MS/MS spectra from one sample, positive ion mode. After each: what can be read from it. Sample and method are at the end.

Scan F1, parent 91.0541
41.0399 ... 5.3
46.9675 ... 6.3
46.9870 ... 10.5
55.9340 ... 4.4
62.9633 ... 4.2
62.9815 ... 12.7
65.0391 ... 100.0 (C5H5+ (C2H2 lost))
72.9375 ... 9.8
74.9398 ... 5.0
91.0542 ... 36.3 (C7H7+ precursor)
Call: Best ion formula, uncertain: C7H7+. This spectrum alone may not be enough to confirm it. Confidence 0.83.

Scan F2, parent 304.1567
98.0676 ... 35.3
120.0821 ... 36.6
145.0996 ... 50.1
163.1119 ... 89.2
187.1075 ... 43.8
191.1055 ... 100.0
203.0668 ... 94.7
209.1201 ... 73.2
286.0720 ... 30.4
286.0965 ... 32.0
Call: No confident formula. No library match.

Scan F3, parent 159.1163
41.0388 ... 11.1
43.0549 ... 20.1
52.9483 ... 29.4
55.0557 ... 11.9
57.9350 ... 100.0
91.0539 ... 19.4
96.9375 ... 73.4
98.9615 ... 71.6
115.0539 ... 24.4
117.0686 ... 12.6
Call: Best ion formula, uncertain: C12H15+. This spectrum alone may not be enough to confirm it. Much of the strong signal is not assigned to this ion.

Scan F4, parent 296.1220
43.0542 ... 9.4 (C3H7+)
55.0541 ... 7.5 (C4H7+)
70.0653 ... 26.8 (C4H8N+)
104.1065 ... 7.6
210.0365 ... 35.9 (C13H8NS+ (piece *C1=Nc2ccccc2Sc2ccccc21))
221.1043 ... 10.7
227.0603 ... 9.0
253.0780 ... 60.6 (C15H13N2S+ (C2H5N lost))
279.0960 ... 20.0
296.1207 ... 100.0 (C17H18N3S+ precursor)
Call: Likely c1ccc2c(c1)N=C(N1CCNCC1)c1ccccc1S2 (C17H17N3S, [M+H]+). Likely class: Benzothiazepines. Confidence 0.90.
Ranked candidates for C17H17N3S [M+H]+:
c1ccc2c(c1)N=C(N1CCNCC1)c1ccccc1S2 (0.90)
something else (0.10)

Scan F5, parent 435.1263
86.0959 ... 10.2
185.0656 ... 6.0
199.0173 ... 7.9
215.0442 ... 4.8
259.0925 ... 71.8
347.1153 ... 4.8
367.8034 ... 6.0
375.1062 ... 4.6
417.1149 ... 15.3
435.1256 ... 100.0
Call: Mass differences fit H2O to 417.1149. By mass alone: 86.0959 C5H12N+. No confident formula. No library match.

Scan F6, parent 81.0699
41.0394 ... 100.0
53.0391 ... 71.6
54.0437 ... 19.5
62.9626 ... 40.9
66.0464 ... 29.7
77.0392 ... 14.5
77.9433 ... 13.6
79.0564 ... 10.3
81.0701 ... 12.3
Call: Possibly a dimer of the ion at 41.0394. Mass differences fit C2H4 to 53.0391. By mass alone: 53.0391 C4H5+. No confident formula. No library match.

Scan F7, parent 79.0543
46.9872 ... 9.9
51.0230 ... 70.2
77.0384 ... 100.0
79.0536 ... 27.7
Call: Best ion formula, uncertain: C6H7+.

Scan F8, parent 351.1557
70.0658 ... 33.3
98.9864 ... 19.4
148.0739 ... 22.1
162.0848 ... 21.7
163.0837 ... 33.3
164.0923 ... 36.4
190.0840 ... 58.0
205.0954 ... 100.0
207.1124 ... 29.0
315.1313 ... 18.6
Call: No confident formula. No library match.

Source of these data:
Species: Homo sapiens
Instrument: 6545 Q-TOF LC/MS
Title: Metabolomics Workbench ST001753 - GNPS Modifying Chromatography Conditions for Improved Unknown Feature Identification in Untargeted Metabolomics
